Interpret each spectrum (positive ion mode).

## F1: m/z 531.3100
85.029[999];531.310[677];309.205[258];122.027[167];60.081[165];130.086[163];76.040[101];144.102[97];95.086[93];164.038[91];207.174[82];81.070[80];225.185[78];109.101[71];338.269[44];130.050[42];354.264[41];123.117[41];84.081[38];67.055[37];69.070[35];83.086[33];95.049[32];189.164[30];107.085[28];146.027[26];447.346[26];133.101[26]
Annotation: Ranked ion formulas (unconfirmed): C26H47N2O7S+ (100% of fragment height). Assuming C26H47N2O7S+: main product ions: 354.264 C20H36NO4+, 338.269 C20H36NO3+, 309.205 C18H29O4+, 225.185 C14H25O2+, 207.174 C14H23O+, 164.038 C5H10NO3S+, 144.102 C7H14NO2+, 130.086 C6H12NO2+, 130.050 C5H8NO3+, 123.117 C9H15+, 122.027 C3H8NO2S+, 109.101 C8H13+, 95.086 C7H11+, 85.029 C4H5O2+, 81.070 C6H9+, 76.040 C2H6NO2+, 60.081 C3H10N+. RT 259 s.

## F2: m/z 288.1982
137.133[999] [C10H17+];161.133[885] [C12H17+];179.143[781] [C12H19O+];95.086[703] [C7H11+];81.070[525] [C6H9+];211.169[246] [C13H23O2+ (C2H7NS lost)];119.086[216] [C9H11+];135.117[179] [C10H15+];271.172[178] [C15H27O2S+ (NH3 lost)];133.101[162] [C10H13+];109.101[151] [C8H13+];67.055[139] [C5H7+];151.148[129] [C11H19+];121.101[112] [C9H13+];105.070[110] [C8H9+];69.070[101] [C5H9+];93.070[85] [C7H9+];83.086[75] [C6H11+];169.105[72] [C10H17S+];91.054[66] [C7H7+];107.086[64] [C8H11+];85.065[62] [C5H9O+];55.055[60] [C4H7+];123.080[56] [C8H11O+];97.101[53] [C7H13+];180.147[48];138.136[45];71.049[40] [C4H7O+]
Annotation: Tentative composition C15H30NO2S+. Confidence 0.59. RT 260 s.

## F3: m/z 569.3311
357.279[999] [C24H37O2+];141.018[203] [C6H5O4+];339.268[142] [C24H35O+];135.117[97] [C10H15+];161.133[93] [C12H17+];358.282[87];215.179[83] [C16H23+];149.133[70] [C11H17+];175.148[67] [C13H19+];147.117[66] [C11H15+];159.029[66] [C6H7O5+];321.257[65];195.138[63] [C12H19O2+];221.154[61] [C14H21O2+];81.070[57] [C6H9+];247.169[52] [C16H23O2+];121.101[51] [C9H13+];95.086[49] [C7H11+];243.211[47] [C18H27+];163.148[40] [C12H19+];109.101[39];107.085[38];189.164[38];275.200[37];229.195[35];261.185[34];201.164[34];133.101[33]
Annotation: [M+H]+ of C30H48O10; probably CC(CCC(=O)O)C1CCC2C3C(O)CC4CC(OC5OC(C(=O)O)C(O)C(O)C5O)CCC4(C)C3CCC12C or a near isomer. Confidence 0.86. RT 260 s.

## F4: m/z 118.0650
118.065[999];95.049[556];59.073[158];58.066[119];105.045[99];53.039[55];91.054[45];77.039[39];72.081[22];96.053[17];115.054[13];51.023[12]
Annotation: Ion formula C8H8N+; adduct and structure open. RT 260 s.

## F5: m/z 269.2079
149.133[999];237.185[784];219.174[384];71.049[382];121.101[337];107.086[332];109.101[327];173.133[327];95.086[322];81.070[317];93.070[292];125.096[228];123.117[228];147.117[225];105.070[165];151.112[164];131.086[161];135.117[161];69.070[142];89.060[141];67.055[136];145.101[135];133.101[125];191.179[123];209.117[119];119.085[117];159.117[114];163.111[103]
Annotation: Small ions: 89.060 C4H9O2+, 69.070 C5H9+, 67.055 C5H7+. RT 261 s.

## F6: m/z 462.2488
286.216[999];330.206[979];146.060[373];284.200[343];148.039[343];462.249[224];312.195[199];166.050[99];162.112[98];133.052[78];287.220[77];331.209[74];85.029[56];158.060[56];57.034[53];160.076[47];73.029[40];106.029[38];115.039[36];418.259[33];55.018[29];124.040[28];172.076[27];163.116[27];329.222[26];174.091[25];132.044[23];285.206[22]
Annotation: Losses from the precursor: C5H8O4 to 330.206, C6H8O6 to 286.216. Ranked ion formulas (unconfirmed): C25H36NO7+ (93% of fragment height). Assuming C25H36NO7+: fragments: 330.206 C20H28NO3+, 312.195 C20H26NO2+, 286.216 C19H28NO+, 284.200 C19H26NO+, 166.050 C8H8NO3+, 162.112 C7H16NO3+, 160.076 C10H10NO+, 158.060 C10H8NO+, 85.029 C4H5O2+, 73.029 C3H5O2+, 57.034 C3H5O+. RT 261 s.

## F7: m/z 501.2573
501.257[999] [precursor];123.055[240] [C6H7N2O+];411.225[110] [C22H32N2NaO4+ (C3H6O3 lost)];155.032[84] [C5H8NaO4+];145.037[82] [C6H6N2NaO+];213.039[42] [C9H9O6+];345.082[34] [C15H16NNaO7+•];139.036[32] [C5H8NaO3+];97.026[27] [C3H6NaO2+];440.241[22] [C24H35NNaO5+ (CH3NO2 lost)];369.216[19];59.050[16] [C3H7O+];169.050[15] [C8H9O4+];212.032[15] [C10H7NNaO3+];308.198[14] [C19H27NNaO+];352.189[14] [C20H27NNaO3+];168.042[13] [C9H7NNaO+];156.039[12];412.230[11];255.050[11] [C11H11O7+];441.236[10] [C23H34N2NaO5+ (C2H4O2 lost)];187.048[10] [C8H8N2NaO2+];457.268[9];367.237[8];301.093[5]
Annotation: Tentative composition C25H38N2NaO7+. This ion alone may not settle the call. Confidence 0.65. RT 261 s.

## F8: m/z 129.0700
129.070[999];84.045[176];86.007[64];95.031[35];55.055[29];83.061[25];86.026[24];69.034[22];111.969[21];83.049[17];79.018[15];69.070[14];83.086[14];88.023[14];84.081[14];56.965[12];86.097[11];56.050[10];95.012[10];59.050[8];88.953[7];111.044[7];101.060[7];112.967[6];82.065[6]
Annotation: Tentative composition C10H9+. RT 263 s.

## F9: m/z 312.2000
161.133[999] [C12H17+];266.121[875];119.086[580] [C9H11+];81.070[460] [C6H9+];133.101[400] [C10H13+];93.070[396] [C7H9+];79.054[390] [C6H7+];91.054[357] [C7H7+];105.070[347] [C8H9+];95.086[290] [C7H11+];175.149[288] [C13H19+];159.117[253] [C12H15+];115.057[248] [C6H11S+];67.055[239] [C5H7+];121.101[204] [C9H13+];107.086[192] [C8H11+];109.101[190] [C8H13+];295.171[187];262.089[179];294.115[175];85.029[144] [C4H5O2+];161.096[142] [C11H13O+];131.086[139] [C10H11+];248.900[134];145.101[132] [C11H13+];147.080[131] [C10H11O+];266.911[124];185.133[123] [C14H17+]
Annotation: Tentative composition C17H30NO2S+. Confidence 0.60. RT 263 s.

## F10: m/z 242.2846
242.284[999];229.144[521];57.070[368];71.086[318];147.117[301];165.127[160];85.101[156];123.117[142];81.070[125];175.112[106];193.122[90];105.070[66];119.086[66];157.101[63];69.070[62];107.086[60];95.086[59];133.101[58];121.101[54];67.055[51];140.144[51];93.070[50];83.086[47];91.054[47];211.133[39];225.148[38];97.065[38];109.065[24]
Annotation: Tentative composition C16H36N+. RT 264 s.

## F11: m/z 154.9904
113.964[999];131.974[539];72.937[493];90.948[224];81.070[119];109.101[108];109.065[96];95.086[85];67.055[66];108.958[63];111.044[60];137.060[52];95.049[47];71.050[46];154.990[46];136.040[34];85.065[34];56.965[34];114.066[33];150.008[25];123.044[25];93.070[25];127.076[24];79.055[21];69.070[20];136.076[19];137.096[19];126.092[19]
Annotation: Likely inorganic or metal-containing ion. Confidence 0.80. RT 265 s.

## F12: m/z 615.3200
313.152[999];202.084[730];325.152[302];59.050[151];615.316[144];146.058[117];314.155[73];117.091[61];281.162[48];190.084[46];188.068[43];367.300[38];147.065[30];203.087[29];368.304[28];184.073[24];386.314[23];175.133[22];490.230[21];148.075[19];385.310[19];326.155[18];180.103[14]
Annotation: Small ions: 117.091 C6H13O2+, 59.050 C3H7O+. RT 266 s.

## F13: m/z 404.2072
105.070[999] [C8H9+];125.060[988] [C7H9O2+];122.027[783];121.065[454] [C8H9O+];164.038[421];205.159[208] [C14H21O+];130.050[153];146.027[121];93.070[115] [C7H9+];69.034[114] [C4H5O+];223.170[112] [C14H23O2+];76.022[112];118.032[100];147.065[86] [C6H11O4+];121.101[74] [C9H13+];95.086[73] [C7H11+];88.039[70];99.044[67] [C5H7O2+];206.162[65];177.164[63] [C13H21+];129.055[62] [C6H9O3+];79.055[56] [C6H7+];97.065[51] [C6H9O+];111.045[50] [C6H7O2+];81.070[49] [C6H9+];113.060[46] [C6H9O2+];153.091[45] [C9H13O2+];107.086[43] [C8H11+]
Annotation: Tentative composition C22H30NO6+. Confidence 0.52. RT 267 s.
Candidates for C22H26O6 [M+NH4]+, with the chance of each: Cc1ccc(C2OC3COC(c4ccc(C)cc4)OC3C(C(O)CO)O2)cc1, p=39%; not listed, p=61%

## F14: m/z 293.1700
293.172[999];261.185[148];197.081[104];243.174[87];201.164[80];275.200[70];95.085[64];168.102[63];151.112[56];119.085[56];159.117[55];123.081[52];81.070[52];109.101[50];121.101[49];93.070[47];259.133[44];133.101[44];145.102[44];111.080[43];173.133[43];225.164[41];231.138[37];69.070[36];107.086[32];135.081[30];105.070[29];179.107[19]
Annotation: Small ions: 173.133 C13H17+, 159.117 C12H15+, 151.112 C10H15O+, 145.102 C11H13+, 135.081 C9H11O+, 133.101 C10H13+, 123.081 C8H11O+, 121.101 C9H13+, 111.080 C7H11O+, 109.101 C8H13+, 107.086 C8H11+, 105.070 C8H9+, 95.085 C7H11+, 93.070 C7H9+, 81.070 C6H9+, 69.070 C5H9+. RT 268 s.

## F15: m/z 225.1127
193.086[999] [C11H13O3+ (CH4O lost)];165.091[822] [C10H13O2+ (C2H4O2 lost)];151.076[771] [C9H11O2+ (C3H6O2 lost)];147.117[140] [C11H15+ (CH2O4 lost)];133.101[131] [C10H13+ (C2H4O4 lost)];151.112[102] [C10H15O+ (C2H2O3 lost)];91.054[76] [C7H7+];93.070[72] [C7H9+];105.070[72] [C8H9+];109.065[69] [C7H9O+];162.007[57];81.070[56] [C6H9+];175.112[56];113.964[52];135.080[50] [C9H11O+ (C3H6O3 lost)];95.085[48] [C7H11+];121.065[48] [C8H9O+];207.138[47];151.040[47];159.969[46];119.086[43] [C9H11+];57.034[42] [C3H5O+];84.960[41];193.122[40];194.089[39];165.128[37];95.049[35];69.070[34]
Annotation: Tentatively methyl 3-(3,5-dimethoxyphenyl)propanoate, COC(=O)CCc1cc(OC)cc(OC)c1 or a related isomer (C12H16O4, [M+H]+). Class: Benzene and substituted derivatives. Confidence 0.51. RT 268 s.
Candidates for C12H16O4 [M+H]+, with the chance of each: methyl 3-(3,5-dimethoxyphenyl)propanoate, COC(=O)CCc1cc(OC)cc(OC)c1, p=41%; not listed, p=59%

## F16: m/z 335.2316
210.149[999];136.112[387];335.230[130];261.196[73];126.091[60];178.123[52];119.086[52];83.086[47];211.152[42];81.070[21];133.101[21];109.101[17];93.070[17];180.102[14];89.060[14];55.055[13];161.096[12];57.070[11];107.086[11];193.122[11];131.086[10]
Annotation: Small ions: 136.112 C9H14N+, 126.091 C7H12NO+, 119.086 C9H11+. Ranked ion formulas (unconfirmed): C19H31N2O3+ (93% of fragment height). RT 269 s.

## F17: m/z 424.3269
57.034[999] [C3H5O+];157.123[460] [C9H17O2+];59.050[286] [C3H7O+];99.081[228] [C6H11O+];115.075[124] [C6H11O2+];81.070[87] [C6H9+];101.096[66] [C6H13O+];117.091[65] [C6H13O2+];180.102[62] [C10H14NO2+];215.164[32];175.133[27];97.065[24];407.299[23];251.184[21];69.070[19];123.117[18];95.085[16];304.328[15];58.037[12]
Annotation: [M+NH4]+ of C21H42O7; best candidate, uncertain: C=CCOCC(C)OCC(C)OCC(C)OCC(C)OCC(C)OCC(C)O. Confidence 0.61. RT 270 s.
Candidates for C21H42O7 [M+NH4]+, with the chance of each: C=CCOCC(C)OCC(C)OCC(C)OCC(C)OCC(C)OCC(C)O, p=61%; C=CCOC(C)COC(C)COC(C)COC(C)COC(C)COC(C)CO (in silico), p=3%; not listed, p=36%

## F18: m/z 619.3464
315.167[999];202.084[792] [C10H13NNaO2+];327.168[223];148.073[193] [C7H11NNaO+];619.347[77] [precursor];316.171[69];203.087[39];184.073[23];328.171[17];314.155[14];313.152[12];190.084[11]
Annotation: [M+Na]+ of C33H48N4O6, probably Stercobilinogen, CCC1C(=O)NC(Cc2[nH]c(Cc3[nH]c(CC4NC(=O)C(C)C4CC)c(C)c3CCC(=O)O)c(CCC(=O)O)c2C)C1C. Confidence 0.77. RT 271 s.
Candidates for C33H48N4O6 [M+Na]+, with the chance of each: Stercobilinogen, CCC1C(=O)NC(Cc2[nH]c(Cc3[nH]c(CC4NC(=O)C(C)C4CC)c(C)c3CCC(=O)O)c(CCC(=O)O)c2C)C1C, p=77%; not listed, p=23%

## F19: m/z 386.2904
386.290[999] [precursor];95.086[623] [C7H11+];109.101[555] [C8H13+];183.174[251] [C12H23O+];83.086[222] [C6H11+];60.081[200] [C3H10N+];165.164[197] [C12H21+];81.070[175] [C6H9+];85.029[167] [C4H5O2+];67.055[110] [C5H7+];123.117[108] [C9H15+];122.027[71];97.101[70] [C7H13+];144.102[55] [C7H14NO2+];327.216[46] [C18H31O5+ (C3H9N lost)];55.055[41] [C4H7+];69.070[37] [C5H9+];145.050[34] [C6H9O4+];164.038[26];205.159[22];110.105[17];105.070[17];96.089[16];189.164[14];184.178[13];118.032[12];121.101[12];166.167[10]
Annotation: Ion C21H40NO5+, likely [M+H]+ of C21H39NO5; structure open. Confidence 0.83. RT 271 s.

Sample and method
Sample origin: Homo sapiens
MS platform: Q Exactive
Run details: method: C18 positive ESI, Q Exactive; clinical group: healthy; material: urine; extract: methanol
Study: Amerindians UrbanizationGradient
Accession: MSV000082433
